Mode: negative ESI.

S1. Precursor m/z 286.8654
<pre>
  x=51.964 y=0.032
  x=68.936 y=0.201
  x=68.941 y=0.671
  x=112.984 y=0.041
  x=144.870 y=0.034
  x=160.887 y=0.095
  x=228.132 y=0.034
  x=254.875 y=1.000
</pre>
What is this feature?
Likely inorganic or metal-containing ion. Eluted at 36.9 min. Energy setting: 21.5.

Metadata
Organism: Solanum lycopersicum
Instrument: Thermo Q Exactive Plus Orbitrap
Run details: treatment: control (no waterlogging); material: roots; extract: isopropanol/chloroform/methanol lipid extraction; method: C30 reversed phase, negative mode; strain: Moneymaker
Data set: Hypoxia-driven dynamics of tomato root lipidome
